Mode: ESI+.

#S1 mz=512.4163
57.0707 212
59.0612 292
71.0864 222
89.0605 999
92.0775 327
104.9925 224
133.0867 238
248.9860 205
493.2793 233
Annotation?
Tentative composition C26H58NO8+. The call may need more than this one scan. Confidence 0.77. Observed at 4.5 min. Energy setting: 30.
Annotated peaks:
  57.0707 C4H9+
  71.0864 C5H11+
  89.0605 C4H9O2+
  133.0867 C6H13O3+
Ranked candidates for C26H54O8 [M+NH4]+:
  Dodecylheptaglycol, CCCCCCCCCCCCOCCOCCOCCOCCOCCOCCOCCO: 0.36
  something else: 0.64

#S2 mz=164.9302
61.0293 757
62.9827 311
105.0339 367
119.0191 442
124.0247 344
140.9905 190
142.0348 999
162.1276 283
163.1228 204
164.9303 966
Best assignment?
No confident formula. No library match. The spectrum may be mixed. Observed at 3.6 min. Energy setting: 30.

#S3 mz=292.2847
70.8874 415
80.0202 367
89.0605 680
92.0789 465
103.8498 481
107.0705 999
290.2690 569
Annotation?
The ion is C16H38NO3+. A better scan would help confirm this. Observed at 4.4 min. Energy setting: 30.

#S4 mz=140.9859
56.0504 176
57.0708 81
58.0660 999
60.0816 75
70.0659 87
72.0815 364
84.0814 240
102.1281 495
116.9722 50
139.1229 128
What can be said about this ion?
No confident formula. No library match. The spectrum may be mixed. Observed at 3.9 min. Energy setting: 30.

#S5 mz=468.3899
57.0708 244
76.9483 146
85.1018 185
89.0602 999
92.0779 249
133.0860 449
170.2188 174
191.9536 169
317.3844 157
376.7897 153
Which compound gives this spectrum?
Tentative composition C24H54NO7+. The call may need more than this one scan. Confidence 0.83. Observed at 4.5 min. Energy setting: 30.
Annotated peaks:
  57.0708 C4H9+
  85.1018 C6H13+
Ranked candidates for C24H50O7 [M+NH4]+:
  CCCCCCCCCCOCC(C)OCC(C)OCCOCCOCCOCCO (in silico): 0.11
  something else: 0.89

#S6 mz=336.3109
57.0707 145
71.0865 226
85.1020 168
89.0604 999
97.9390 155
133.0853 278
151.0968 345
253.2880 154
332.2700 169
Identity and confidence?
[M+NH4]+ of C18H38O4; probably Triethylene Glycol Monododecyl Ether, CCCCCCCCCCCCOCCOCCOCCO or a near isomer. Likely class: Organooxygen compounds. Confidence 0.76. Observed at 4.4 min. Energy setting: 30.
Annotated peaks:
  57.0707 C4H9+
  71.0865 C5H11+
  85.1020 C6H13+
  151.0968 C6H15O4+
Ranked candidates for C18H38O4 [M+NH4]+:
  Triethylene Glycol Monododecyl Ether, CCCCCCCCCCCCOCCOCCOCCO: 0.76
  2-[2-[2-(10-methylundecoxy)ethoxy]ethoxy]ethanol, CC(C)CCCCCCCCCOCCOCCOCCO: 0.03
  something else: 0.21

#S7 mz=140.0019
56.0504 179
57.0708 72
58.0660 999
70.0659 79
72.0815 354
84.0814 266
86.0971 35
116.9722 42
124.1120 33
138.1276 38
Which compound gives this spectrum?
No confident formula. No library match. The spectrum may be mixed. Observed at 4.4 min. Energy setting: 30.

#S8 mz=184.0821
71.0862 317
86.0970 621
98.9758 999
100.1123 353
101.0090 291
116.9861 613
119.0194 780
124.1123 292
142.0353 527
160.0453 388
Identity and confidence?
Neutral losses: C3H6 to 142.0353. No confident formula. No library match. Observed at 3.5 min. Energy setting: 30.

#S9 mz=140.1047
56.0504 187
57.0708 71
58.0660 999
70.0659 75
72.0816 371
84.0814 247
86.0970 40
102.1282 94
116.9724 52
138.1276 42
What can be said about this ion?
Tentative composition C6H15NNaO+. Confidence 0.79. The spectrum may be mixed. Observed at 3.6 min. Energy setting: 30.
Annotated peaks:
  56.0504 C3H6N+ (C3H9NaO lost)
  57.0708 C4H9+ (C2H6NNaO lost)
  58.0660 C3H8N+ (C3H7NaO lost)
  70.0659 C4H8N+ (C2H7NaO lost)
  72.0816 C4H10N+ (C2H5NaO lost)
  84.0814 C5H10N+ (CH5NaO lost)
Ranked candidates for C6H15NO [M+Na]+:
  N,N-Diethylethanolamine, CCN(CC)CCO: 0.15
  something else: 0.85

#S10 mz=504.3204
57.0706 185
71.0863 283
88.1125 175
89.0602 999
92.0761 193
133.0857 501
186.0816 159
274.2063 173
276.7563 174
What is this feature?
Tentatively C12-alkyl-5-ethoxy-sulfate, CCCCCCCCCCCCOCCOCCOCCOCCOCCOS(=O)(=O)O or a related isomer (C22H46O9S, [M+NH4]+). Confidence 0.63. Observed at 4.5 min. Energy setting: 30.
Annotated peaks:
  57.0706 C4H9+
  71.0863 C5H11+
  89.0602 C4H9O2+
  133.0857 C6H13O3+
Ranked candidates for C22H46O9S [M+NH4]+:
  C12-alkyl-5-ethoxy-sulfate, CCCCCCCCCCCCOCCOCCOCCOCCOCCOS(=O)(=O)O: 0.63
  something else: 0.37

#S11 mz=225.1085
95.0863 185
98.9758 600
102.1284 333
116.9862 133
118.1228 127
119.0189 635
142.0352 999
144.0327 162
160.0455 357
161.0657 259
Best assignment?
No confident formula. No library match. The spectrum may be mixed. Observed at 3.6 min. Energy setting: 30.

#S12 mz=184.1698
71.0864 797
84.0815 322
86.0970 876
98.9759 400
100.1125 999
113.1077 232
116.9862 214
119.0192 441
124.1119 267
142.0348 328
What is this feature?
C11H22NO+; most likely C11H21NO as [M+H]+. No structure assigned. Confidence 0.81. The spectrum may be mixed. Observed at 4.2 min. Energy setting: 30.
Annotated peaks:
  71.0864 C5H11+
  84.0815 C5H10N+
  86.0970 C5H12N+ (C6H10O lost)
  100.1125 C6H14N+ (C5H8O lost)
  124.1119 C8H14N+ (C3H8O lost)

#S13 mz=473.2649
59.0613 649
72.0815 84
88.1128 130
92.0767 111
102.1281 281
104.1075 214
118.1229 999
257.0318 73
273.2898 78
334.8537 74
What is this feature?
Small ions: 118.1229 C6H16NO+, 104.1075 C5H14NO+, 102.1281 C6H16N+, 88.1128 C5H14N+, 72.0815 C4H10N+. No confident formula. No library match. Observed at 3.7 min. Energy setting: 30.

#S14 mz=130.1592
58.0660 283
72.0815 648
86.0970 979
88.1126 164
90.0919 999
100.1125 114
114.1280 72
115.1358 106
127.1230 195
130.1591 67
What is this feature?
The ion is C8H20N+. Likely class: Organonitrogen compounds. Confidence 0.95. Observed at 3.9 min. Energy setting: 30.
Annotated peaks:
  58.0660 C3H8N+ (C5H12 lost)
  72.0815 C4H10N+ (C4H10 lost)
  86.0970 C5H12N+ (C3H8 lost)
  88.1126 C5H14N+ (C3H6 lost)
  100.1125 C6H14N+ (C2H6 lost)
  114.1280 C7H16N+ (CH4 lost)
  130.1591 C8H20N+ precursor
Ranked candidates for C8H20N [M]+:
  diethyl-methyl-propylazanium, CCC[N+](C)(CC)CC: 0.06
  Tetraethylammonium, CC[N+](CC)(CC)CC: 0.04
  something else: 0.90

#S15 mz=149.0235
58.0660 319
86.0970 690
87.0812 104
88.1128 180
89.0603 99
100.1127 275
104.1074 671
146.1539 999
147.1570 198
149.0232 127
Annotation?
No confident formula. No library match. Observed at 3.4 min. Energy setting: 30.

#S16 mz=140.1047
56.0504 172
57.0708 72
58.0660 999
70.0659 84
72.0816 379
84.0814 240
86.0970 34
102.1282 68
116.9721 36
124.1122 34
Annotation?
Tentative composition C6H15NNaO+. Confidence 0.79. The spectrum may be mixed. Observed at 4.1 min. Energy setting: 30.
Annotated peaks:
  56.0504 C3H6N+ (C3H9NaO lost)
  57.0708 C4H9+ (C2H6NNaO lost)
  58.0660 C3H8N+ (C3H7NaO lost)
  70.0659 C4H8N+ (C2H7NaO lost)
  72.0816 C4H10N+ (C2H5NaO lost)
  84.0814 C5H10N+ (CH5NaO lost)
Ranked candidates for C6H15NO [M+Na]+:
  N,N-Diethylethanolamine, CCN(CC)CCO: 0.15
  something else: 0.85

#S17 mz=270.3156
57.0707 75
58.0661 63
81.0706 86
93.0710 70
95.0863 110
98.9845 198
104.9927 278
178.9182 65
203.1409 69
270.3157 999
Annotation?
Tentative composition C18H40N+. Observed at 4.4 min. Energy setting: 30.

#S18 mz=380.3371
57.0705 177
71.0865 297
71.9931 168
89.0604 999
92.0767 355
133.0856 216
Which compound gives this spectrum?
Tentatively 3,6,9,12-Tetraoxatetracosan-1-ol, CCCCCCCCCCCCOCCOCCOCCOCCO or a related isomer (C20H42O5, [M+NH4]+). Likely class: Organooxygen compounds. Confidence 0.64. Observed at 4.5 min. Energy setting: 30.
Annotated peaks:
  57.0705 C4H9+
  71.0865 C5H11+
Ranked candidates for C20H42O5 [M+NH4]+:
  3,6,9,12-Tetraoxatetracosan-1-ol, CCCCCCCCCCCCOCCOCCOCCOCCO: 0.64
  2-[2-[2-[2-(5-methylundecoxy)ethoxy]ethoxy]ethoxy]ethanol, CCCCCCC(C)CCCCOCCOCCOCCOCCO: 0.05
  something else: 0.31

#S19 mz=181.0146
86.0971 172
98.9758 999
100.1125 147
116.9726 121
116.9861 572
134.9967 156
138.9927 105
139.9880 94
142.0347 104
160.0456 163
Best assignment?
Probably not a sample metabolite as such: calcium adduct ion, CaC5H10O3Na+. Confidence 0.65. The spectrum may be mixed. Observed at 3.6 min. Energy setting: 30.

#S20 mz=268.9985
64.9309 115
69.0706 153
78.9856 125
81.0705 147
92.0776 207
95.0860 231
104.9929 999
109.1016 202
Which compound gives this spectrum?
Probably not a sample metabolite as such: salt cluster ion, C6H9O6Na4+. Confidence 0.97. The spectrum may be mixed. Observed at 4.0 min. Energy setting: 30.

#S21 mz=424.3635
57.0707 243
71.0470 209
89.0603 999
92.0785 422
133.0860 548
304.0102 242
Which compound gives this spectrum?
[M+NH4]+ of C22H46O6; probably Laureth-5, CCCCCCCCCCCCOCCOCCOCCOCCOCCO or a near isomer. Confidence 0.71. Observed at 4.5 min. Energy setting: 30.
Annotated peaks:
  57.0707 C4H9+
Ranked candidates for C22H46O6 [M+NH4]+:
  Laureth-5, CCCCCCCCCCCCOCCOCCOCCOCCOCCO: 0.27
  something else: 0.73

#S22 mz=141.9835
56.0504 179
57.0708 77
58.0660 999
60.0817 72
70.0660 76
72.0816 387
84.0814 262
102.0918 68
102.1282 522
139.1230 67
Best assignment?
No confident formula. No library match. The spectrum may be mixed. Observed at 4.4 min. Energy setting: 30.

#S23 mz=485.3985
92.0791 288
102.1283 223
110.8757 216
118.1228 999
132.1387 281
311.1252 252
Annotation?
Small ions: 132.1387 C7H18NO+, 118.1228 C6H16NO+, 102.1283 C6H16N+. Tentative formulas, best first: C26H54N4O2P+ 0.21. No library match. Observed at 3.8 min. Energy setting: 30.

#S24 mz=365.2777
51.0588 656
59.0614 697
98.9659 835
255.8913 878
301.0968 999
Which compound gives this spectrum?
The ion is C19H38N2NaO3+. A better scan would help confirm this. Some main peaks are unassigned, so the spectrum may be mixed. Observed at 3.7 min. Energy setting: 30.

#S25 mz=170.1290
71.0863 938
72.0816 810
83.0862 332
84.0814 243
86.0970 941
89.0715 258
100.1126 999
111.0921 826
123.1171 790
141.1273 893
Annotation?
Tentative composition C8H16N3O+. Confidence 0.59. The spectrum may be mixed. Observed at 4.3 min. Energy setting: 30.
Annotated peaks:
  71.0863 C5H11+ (C3H5N3O lost)
  72.0816 C4H10N+ (C4H6N2O lost)
  83.0862 C6H11+ (C2H5N3O lost)
  84.0814 C5H10N+ (C3H6N2O lost)
  86.0970 C5H12N+ (C3H4N2O lost)
  89.0715 C3H9N2O+ (C5H7N lost)
  100.1126 C6H14N+ (C2H2N2O lost)
  111.0921 C6H11N2+ (C2H5NO lost)

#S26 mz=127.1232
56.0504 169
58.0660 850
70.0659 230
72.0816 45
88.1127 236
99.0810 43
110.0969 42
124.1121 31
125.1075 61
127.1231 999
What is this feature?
C7H15N2+; most likely C7H14N2 as [M+H]+. No structure assigned. Confidence 0.71. Observed at 3.5 min. Energy setting: 30.
Annotated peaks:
  56.0504 C3H6N+ (C4H9N lost)
  58.0660 C3H8N+ (C4H7N lost)
  70.0659 C4H8N+ (C3H7N lost)
  72.0816 C4H10N+ (C3H5N lost)
  88.1127 C5H14N+ (C2HN lost)
  110.0969 C7H12N+ (NH3 lost)
  127.1231 C7H15N2+ precursor

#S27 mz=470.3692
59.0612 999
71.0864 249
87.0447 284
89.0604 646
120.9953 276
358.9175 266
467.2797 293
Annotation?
Small ions: 89.0604 C4H9O2+, 87.0447 C4H7O2+. No confident formula. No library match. Observed at 4.3 min. Energy setting: 30.

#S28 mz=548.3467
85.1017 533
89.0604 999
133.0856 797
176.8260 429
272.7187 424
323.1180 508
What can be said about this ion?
Tentatively CCCCCCCCCCCCOCCOCCOCCOCCOCCOCCOS(=O)(=O)O or a related isomer (C24H50O10S, [M+NH4]+). Likely class: Organic sulfuric acids and derivatives. A better scan would help confirm this. Confidence 0.59. Observed at 4.5 min. Energy setting: 30.
Annotated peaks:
  85.1017 C6H13+
  89.0604 C4H9O2+
  133.0856 C6H13O3+
Ranked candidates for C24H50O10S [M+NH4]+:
  CCCCCCCCCCCCOCCOCCOCCOCCOCCOCCOS(=O)(=O)O: 0.59
  something else: 0.41

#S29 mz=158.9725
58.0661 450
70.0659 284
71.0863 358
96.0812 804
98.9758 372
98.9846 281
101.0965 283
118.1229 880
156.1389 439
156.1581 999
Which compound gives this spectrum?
No confident formula. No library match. The spectrum may be mixed. Observed at 3.8 min. Energy setting: 30.

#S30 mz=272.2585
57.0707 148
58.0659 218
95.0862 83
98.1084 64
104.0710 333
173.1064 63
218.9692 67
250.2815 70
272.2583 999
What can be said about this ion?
[M+H]+ of C16H33NO2; probably 2-(Dodecyldimethylammonio)acetate, CCCCCCCCCCCC[N+](C)(C)CC(=O)[O-] or a near isomer. Likely class: Carboxylic acids and derivatives. Confidence 0.79. Observed at 3.7 min. Energy setting: 30.
Annotated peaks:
  57.0707 C4H9+
  58.0659 C3H8N+
  95.0862 C7H11+
  104.0710 C4H10NO2+
  272.2583 C16H34NO2+ precursor
Ranked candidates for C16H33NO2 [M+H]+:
  2-(Dodecyldimethylammonio)acetate, CCCCCCCCCCCC[N+](C)(C)CC(=O)[O-]: 0.79
  something else: 0.21

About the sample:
Sample origin: Homo sapiens
Mass spectrometer: Thermo Q Exactive Orbitrap
Run details: strain: K562; genotype: IFITM3 overexpression; material: cultured cells; group: K562 Oe-IFITM3; chromatography: Reversed phase; ACQUITY UPLC HSS T3 (150 x 2.1mm,1.8um)
Project: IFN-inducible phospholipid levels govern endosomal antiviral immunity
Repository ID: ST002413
